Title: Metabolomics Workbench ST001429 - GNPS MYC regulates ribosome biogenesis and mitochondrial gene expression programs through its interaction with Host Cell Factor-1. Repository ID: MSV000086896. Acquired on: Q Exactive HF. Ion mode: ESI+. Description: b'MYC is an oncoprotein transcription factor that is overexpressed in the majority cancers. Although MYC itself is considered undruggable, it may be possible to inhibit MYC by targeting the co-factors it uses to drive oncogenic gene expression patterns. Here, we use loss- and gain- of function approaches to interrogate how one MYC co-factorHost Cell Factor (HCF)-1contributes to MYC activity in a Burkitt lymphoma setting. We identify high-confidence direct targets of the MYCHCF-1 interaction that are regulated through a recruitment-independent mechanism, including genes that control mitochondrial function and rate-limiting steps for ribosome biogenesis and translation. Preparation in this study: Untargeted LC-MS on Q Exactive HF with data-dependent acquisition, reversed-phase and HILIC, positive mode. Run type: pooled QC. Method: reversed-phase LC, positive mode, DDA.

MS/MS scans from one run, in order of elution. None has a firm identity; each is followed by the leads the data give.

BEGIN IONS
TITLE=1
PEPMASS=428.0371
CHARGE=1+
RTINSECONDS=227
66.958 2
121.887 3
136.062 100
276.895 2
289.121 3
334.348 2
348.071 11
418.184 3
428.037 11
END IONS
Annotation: [M+H]+ of C10H15N5O10P2; probably Adenosine 3',5'-diphosphate, Nc1ncnc2c1ncn2C1OC(COP(=O)(O)O)C(OP(=O)(O)O)C1O or a near isomer. Estimated probability 0.71.
Fragment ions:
  136.062 = C5H6N5+
  348.071 = C10H15N5O7P+ (loss of HPO3)
  428.037 = C10H16N5O10P2+ (precursor)
Ranked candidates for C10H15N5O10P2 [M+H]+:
  Adenosine 5'-diphosphate, Nc1ncnc2c1ncn2C1OC(COP(=O)(O)OP(=O)(O)O)C(O)C1O (0.11)
  Adenosine 3',5'-diphosphate, Nc1ncnc2c1ncn2C1OC(COP(=O)(O)O)C(OP(=O)(O)O)C1O (0.07)
  adenosine-2'-5'-diphosphate, Nc1ncnc2c1ncn2C1OC(COP(=O)(O)O)C(O)C1OP(=O)(O)O (0.06)
  Nc1ncnc2c1ncn2C1OC(CO)C(O)C1OP(=O)(O)OP(=O)(O)O (0.05)
  Nc1ncnc2c1ncn2C1OC(C(O)P(=O)(O)OP(=O)(O)O)C(O)C1O (0.04)
  something else (0.67)

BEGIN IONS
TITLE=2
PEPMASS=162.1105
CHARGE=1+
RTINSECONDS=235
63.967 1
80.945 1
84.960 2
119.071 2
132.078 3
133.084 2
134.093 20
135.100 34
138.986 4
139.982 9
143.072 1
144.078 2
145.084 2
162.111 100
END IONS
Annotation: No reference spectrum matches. No formula scored well. Neutral losses: HCN to 135.100.

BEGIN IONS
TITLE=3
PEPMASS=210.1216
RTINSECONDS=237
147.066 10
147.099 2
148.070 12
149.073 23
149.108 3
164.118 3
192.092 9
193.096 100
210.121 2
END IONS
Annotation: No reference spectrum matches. No formula scored well. Neutral losses: NH3 to 193.096.

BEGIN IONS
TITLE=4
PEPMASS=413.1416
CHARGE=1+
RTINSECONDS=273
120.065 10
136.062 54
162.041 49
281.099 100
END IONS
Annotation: Likely N6-Threonylcarbamoyladenosine, CC(O)C(NC(=O)Nc1ncnc2c1ncn2C1OC(CO)C(O)C1O)C(=O)O (C15H20N6O8, [M+H]+). Likely class: Purine nucleosides. Estimated probability 0.76.
Fragment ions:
  120.065 = C4H10NO3+ (piece *NC(C(=O)O)C(C)O)
  136.062 = C5H6N5+ protonated adenine
  162.041 = C6H4N5O+
  281.099 = C10H13N6O4+ (piece *n1cnc2c(NC(=O)NC(C(=O)O)C(C)O)ncnc21)
Ranked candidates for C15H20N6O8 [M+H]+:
  N6-Threonylcarbamoyladenosine, CC(O)C(NC(=O)Nc1ncnc2c1ncn2C1OC(CO)C(O)C1O)C(=O)O (0.76)
  something else (0.24)

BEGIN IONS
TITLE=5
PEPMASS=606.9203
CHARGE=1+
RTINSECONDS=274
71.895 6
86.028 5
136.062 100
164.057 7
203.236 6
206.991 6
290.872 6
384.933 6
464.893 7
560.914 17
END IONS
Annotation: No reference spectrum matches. No formula scored well. Neutral losses: CH2O2 to 560.914. By mass alone: 164.057 C6H6N5O+, 136.062 C5H6N5+. Commonly read as 136.062 (protonated adenine), though other structures fit.

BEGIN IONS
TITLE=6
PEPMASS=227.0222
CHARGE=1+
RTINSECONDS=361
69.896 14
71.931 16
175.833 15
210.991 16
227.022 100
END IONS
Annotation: Reads as inorganic or metal-containing ion. Estimated probability 0.65.

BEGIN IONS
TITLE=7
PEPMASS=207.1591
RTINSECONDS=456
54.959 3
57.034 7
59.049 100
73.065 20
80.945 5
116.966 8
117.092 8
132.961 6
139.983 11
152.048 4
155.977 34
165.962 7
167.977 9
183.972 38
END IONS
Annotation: C10H23O4+; most likely C10H22O4 as [M+H]+. No structure assigned. Likely class: Organooxygen compounds. This scan alone may not settle the call. Estimated probability 0.90.
Fragment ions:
  57.034 = C3H5O+ (loss of C7H18O3)
  59.049 = C3H7O+ (loss of C7H16O3)
  73.065 = C4H9O+ (loss of C6H14O3)
  117.092 = C6H13O2+ (loss of C4H10O2)
Ranked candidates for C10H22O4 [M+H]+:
  COCC(C)OCC(C)OCC(C)O (0.23)
  3-[3-(3-methoxypropoxy)propoxy]propan-1-ol, COCCCOCCCOCCCO (0.05)
  2-[2-(2-methoxypropoxy)propoxy]propan-1-ol, COC(C)COC(C)COC(C)CO (0.05)
  something else (0.67)

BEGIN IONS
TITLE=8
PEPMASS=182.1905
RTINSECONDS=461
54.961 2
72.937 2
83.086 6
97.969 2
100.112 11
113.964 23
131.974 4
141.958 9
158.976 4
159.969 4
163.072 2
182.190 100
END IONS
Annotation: Ion formula C12H24N+; adduct and structure open.

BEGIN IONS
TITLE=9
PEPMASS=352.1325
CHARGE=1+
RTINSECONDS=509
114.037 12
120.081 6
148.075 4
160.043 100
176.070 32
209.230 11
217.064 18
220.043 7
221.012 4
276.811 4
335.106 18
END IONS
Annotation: [M+NH4]+ of C16H18N2O4S; a weak lead is Penicillin G, CC1(C)SC2C(NC(=O)Cc3ccccc3)C(=O)N2C1C(=O)O or something close to it. Likely class: Peptidomimetics. Estimated probability 0.55.
Fragment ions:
  114.037 = C5H8NS+
  120.081 = C8H10N+
  160.043 = C6H10NO2S+ (loss of C10H12N2O2)
  176.070 = C10H10NO2+ (loss of C6H12N2O2S)
  217.064 = C8H13N2O3S+ (loss of C8H9NO)
  220.043 = C11H10NO2S+ (loss of C5H12N2O2)
  335.106 = C16H19N2O4S+ (loss of NH3)
Ranked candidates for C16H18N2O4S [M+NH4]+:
  Penicillin G, CC1(C)SC2C(NC(=O)Cc3ccccc3)C(=O)N2C1C(=O)O (0.55)
  something else (0.45)

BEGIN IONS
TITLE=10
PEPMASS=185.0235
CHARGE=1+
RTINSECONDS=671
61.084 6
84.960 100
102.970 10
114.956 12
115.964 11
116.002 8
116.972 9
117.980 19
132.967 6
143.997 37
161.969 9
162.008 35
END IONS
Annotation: Likely calcium adduct ion: CaC5H9N2O3+. Estimated probability 0.93.

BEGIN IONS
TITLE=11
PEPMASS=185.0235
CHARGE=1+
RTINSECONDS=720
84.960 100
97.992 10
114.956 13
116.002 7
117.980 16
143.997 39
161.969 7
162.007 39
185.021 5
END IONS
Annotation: Likely calcium adduct ion: CaC5H9N2O3+. Estimated probability 0.93.

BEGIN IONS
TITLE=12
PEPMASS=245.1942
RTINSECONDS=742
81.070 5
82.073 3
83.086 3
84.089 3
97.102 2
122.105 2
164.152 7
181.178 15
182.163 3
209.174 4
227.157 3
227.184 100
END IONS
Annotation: Ion formula C13H26NO3+; adduct and structure open. The selected precursor is its M+1 isotope peak.

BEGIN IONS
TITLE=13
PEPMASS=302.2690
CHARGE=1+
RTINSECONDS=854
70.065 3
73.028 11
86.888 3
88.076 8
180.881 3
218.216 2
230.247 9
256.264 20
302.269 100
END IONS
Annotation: C17H36NO3+; most likely C17H35NO3 as [M+H]+. No structure assigned. Estimated probability 0.73.
Fragment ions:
  70.065 = C4H8N+
  73.028 = C3H5O2+
  88.076 = C4H10NO+
  230.247 = C14H32NO+ (loss of C3H4O2)
  256.264 = C16H34NO+ (loss of CH2O2)
  302.269 = C17H36NO3+ (precursor)

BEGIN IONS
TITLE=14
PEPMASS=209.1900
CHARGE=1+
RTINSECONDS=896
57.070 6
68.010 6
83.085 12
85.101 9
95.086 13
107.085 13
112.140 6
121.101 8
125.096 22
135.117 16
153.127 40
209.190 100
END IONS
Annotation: Ion formula C14H25O+; adduct and structure open. Estimated probability 1.00.
Fragment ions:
  57.070 = C4H9+ (loss of C10H16O)
  83.085 = C6H11+ (loss of C8H14O)
  85.101 = C6H13+ (loss of C8H12O)
  95.086 = C7H11+ (loss of C7H14O)
  107.085 = C8H11+ (loss of C6H14O)
  121.101 = C9H13+ (loss of C5H12O)
  125.096 = C8H13O+ (loss of C6H12)
  135.117 = C10H15+ (loss of C4H10O)
  153.127 = C10H17O+ (loss of C4H8)
  209.190 = C14H25O+ (precursor)
Ranked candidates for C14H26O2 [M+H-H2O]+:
  2,4,7,9-Tetramethyl-5-decyne-4,7-diol, CC(C)CC(C)(O)C#CC(C)(O)CC(C)C (0.21)
  something else (0.79)

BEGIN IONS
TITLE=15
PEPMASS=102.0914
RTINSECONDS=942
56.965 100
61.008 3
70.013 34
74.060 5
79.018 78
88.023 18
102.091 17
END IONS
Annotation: Ion formula probably C5H12NO+. May be an in-source fragment. Some main peaks are unassigned, so the spectrum may be mixed.

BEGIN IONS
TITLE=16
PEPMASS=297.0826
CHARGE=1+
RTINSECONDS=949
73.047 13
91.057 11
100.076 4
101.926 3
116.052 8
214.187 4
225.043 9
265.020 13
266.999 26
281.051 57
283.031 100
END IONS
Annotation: Likely iron adduct ion: FeC10H25O4S+. Estimated probability 0.68.

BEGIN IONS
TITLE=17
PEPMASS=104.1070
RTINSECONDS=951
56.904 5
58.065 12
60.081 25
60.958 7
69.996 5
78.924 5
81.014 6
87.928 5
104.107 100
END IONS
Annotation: Ion formula C5H14NO+; adduct and structure open. Likely class: Organonitrogen compounds. This scan alone may not settle the call. Estimated probability 0.98.
Fragment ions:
  58.065 = C3H8N+ (loss of C2H6O)
  60.081 = C3H10N+ (loss of C2H4O)
  104.107 = C5H14NO+ (precursor)

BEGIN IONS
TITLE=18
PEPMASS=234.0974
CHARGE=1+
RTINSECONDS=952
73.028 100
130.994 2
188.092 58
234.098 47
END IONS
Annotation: C9H16NO6+; most likely C9H15NO6 as [M+H]+. No structure assigned. Estimated probability 0.89.
Fragment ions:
  73.028 = C3H5O2+ (loss of C6H11NO4)
  188.092 = C8H14NO4+ (loss of CH2O2)
  234.098 = C9H16NO6+ (precursor)

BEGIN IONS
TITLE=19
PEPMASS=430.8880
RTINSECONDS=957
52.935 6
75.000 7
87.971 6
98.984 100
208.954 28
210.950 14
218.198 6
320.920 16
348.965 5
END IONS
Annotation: Reads as inorganic or metal-containing ion. Estimated probability 0.80.

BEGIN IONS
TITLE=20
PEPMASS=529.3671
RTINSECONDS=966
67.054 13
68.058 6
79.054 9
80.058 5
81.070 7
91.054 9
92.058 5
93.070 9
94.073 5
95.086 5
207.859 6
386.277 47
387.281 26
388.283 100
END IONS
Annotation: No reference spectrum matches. No formula scored well. By mass alone: 95.086 C7H11+, 93.070 C7H9+, 91.054 C7H7+, 81.070 C6H9+, 79.054 C6H7+, 67.054 C5H7+.

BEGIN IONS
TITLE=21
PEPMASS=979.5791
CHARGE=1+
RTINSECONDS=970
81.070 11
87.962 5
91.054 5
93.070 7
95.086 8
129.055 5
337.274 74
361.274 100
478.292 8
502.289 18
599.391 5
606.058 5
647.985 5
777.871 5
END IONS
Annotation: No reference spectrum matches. No formula scored well. By mass alone: 95.086 C7H11+, 93.070 C7H9+, 81.070 C6H9+.

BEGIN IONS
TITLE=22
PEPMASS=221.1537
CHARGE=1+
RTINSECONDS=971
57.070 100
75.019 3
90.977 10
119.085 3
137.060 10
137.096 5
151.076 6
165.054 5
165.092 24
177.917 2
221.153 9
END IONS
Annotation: Likely 2,6-Di-tert-butyl-1,4-benzoquinone, CC(C)(C)C1=CC(=O)C=C(C(C)(C)C)C1=O (C14H20O2, [M+H]+). Likely class: Prenol lipids. Estimated probability 0.81.
Fragment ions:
  57.070 = C4H9+ (piece *C(C)(C)C)
  137.060 = C8H9O2+ (loss of C6H12)
  137.096 = C9H13O+ (loss of C5H8O)
  151.076 = C9H11O2+ (loss of C5H10)
  165.092 = C10H13O2+ (piece *C1=CC(=O)C=C(C(C)(C)C)C1=O)
  221.153 = C14H21O2+ (precursor)
Ranked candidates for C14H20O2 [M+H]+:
  2,6-Di-tert-butyl-1,4-benzoquinone, CC(C)(C)C1=CC(=O)C=C(C(C)(C)C)C1=O (0.81)
  CC(C)(C)C1=CC(=O)C(C(C)(C)C)=CC1=O (0.08)
  something else (0.11)

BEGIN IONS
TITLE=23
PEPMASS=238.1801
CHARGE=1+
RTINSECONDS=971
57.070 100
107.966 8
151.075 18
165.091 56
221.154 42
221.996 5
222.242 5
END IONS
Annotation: [M+NH4]+ of C14H20O2; best candidate, uncertain: 2,6-Di-tert-butyl-1,4-benzoquinone, CC(C)(C)C1=CC(=O)C=C(C(C)(C)C)C1=O. Estimated probability 0.61.
Fragment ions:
  57.070 = C4H9+ (loss of C10H15NO2)
  151.075 = C9H11O2+ (loss of C5H13N)
  165.091 = C10H13O2+ (loss of C4H11N)
  221.154 = C14H21O2+ (loss of NH3)
Ranked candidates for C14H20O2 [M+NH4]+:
  2,6-Di-tert-butyl-1,4-benzoquinone, CC(C)(C)C1=CC(=O)C=C(C(C)(C)C)C1=O (0.61)
  CC(C)(C)C1=CC(=O)C(C(C)(C)C)=CC1=O (0.12)
  something else (0.27)

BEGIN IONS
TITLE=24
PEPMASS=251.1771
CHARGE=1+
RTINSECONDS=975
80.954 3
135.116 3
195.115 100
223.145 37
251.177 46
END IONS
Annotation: C12H28O3P+; most likely C12H27O3P as [M+H]+. No structure assigned. Likely class: Organic phosphonic acids and derivatives. Estimated probability 0.90.
Fragment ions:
  195.115 = C8H20O3P+ (loss of C4H8)
  223.145 = C10H24O3P+ (loss of C2H4)
  251.177 = C12H28O3P+ (precursor)

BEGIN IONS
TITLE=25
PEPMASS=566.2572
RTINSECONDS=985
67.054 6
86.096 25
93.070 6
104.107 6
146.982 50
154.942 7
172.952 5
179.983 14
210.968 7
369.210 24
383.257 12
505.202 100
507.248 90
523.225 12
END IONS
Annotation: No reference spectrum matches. No formula scored well. By mass alone: 104.107 C5H14NO+, 93.070 C7H9+, 86.096 C5H12N+, 67.054 C5H7+. Commonly read as 86.096 (leucine or isoleucine immonium), though other structures fit.

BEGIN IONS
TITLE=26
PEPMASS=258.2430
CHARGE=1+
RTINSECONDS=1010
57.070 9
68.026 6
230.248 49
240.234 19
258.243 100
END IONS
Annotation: C15H32NO2+; most likely C15H31NO2 as [M+H]+. No structure assigned. Estimated probability 0.77.
Fragment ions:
  57.070 = C4H9+
  230.248 = C14H32NO+ (loss of CO)
  258.243 = C15H32NO2+ (precursor)
Ranked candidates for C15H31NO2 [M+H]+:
  tradecamide, CN(C)C(=O)CCCCCCCCCCCCO (0.22)
  11-(butylamino)undecanoic acid, CCCCNCCCCCCCCCCC(=O)O (0.08)
  something else (0.70)

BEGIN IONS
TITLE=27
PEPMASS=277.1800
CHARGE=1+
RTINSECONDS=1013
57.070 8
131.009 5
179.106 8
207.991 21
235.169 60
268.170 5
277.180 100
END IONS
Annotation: C17H25O3+; most likely C17H24O3 as [M+H]+. No structure assigned. Estimated probability 0.79.
Fragment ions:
  57.070 = C4H9+
  179.106 = C11H15O2+ (loss of C6H10O)
  235.169 = C15H23O2+ (loss of C2H2O)
  277.180 = C17H25O3+ (precursor)
Ranked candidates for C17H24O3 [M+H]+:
  (2,6-ditert-butyl-4-formylphenyl) acetate, CC(=O)Oc1c(C(C)(C)C)cc(C=O)cc1C(C)(C)C (0.38)
  (2,4-ditert-butyl-6-formylphenyl) acetate, CC(=O)Oc1c(C=O)cc(C(C)(C)C)cc1C(C)(C)C (0.05)
  (3,6-ditert-butyl-2-formylphenyl) acetate, CC(=O)Oc1c(C(C)(C)C)ccc(C(C)(C)C)c1C=O (0.03)
  CC(=O)OC=C1C=C(C(C)(C)C)C(=O)C(C(C)(C)C)=C1 (0.03)
  something else (0.51)

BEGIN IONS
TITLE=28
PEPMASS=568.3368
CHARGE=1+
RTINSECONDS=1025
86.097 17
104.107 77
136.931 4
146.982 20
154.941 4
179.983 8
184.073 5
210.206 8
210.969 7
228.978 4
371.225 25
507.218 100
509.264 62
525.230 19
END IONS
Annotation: C28H52NNaO7P+; most likely C28H52NO7P as [M+Na]+. No structure assigned. Likely class: Glycerophospholipids. Estimated probability 0.88.
Fragment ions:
  86.097 = C5H12N+
  104.107 = C5H14NO+
  146.982 = C2H5NaO4P+
  179.983 = C5H4NNaO3P+
  509.264 = C25H43NaO7P+ (loss of C3H9N)

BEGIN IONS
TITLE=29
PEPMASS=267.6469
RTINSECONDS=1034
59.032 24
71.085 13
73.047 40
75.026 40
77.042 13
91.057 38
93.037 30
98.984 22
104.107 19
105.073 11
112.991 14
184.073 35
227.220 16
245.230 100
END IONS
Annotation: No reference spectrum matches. No formula scored well.
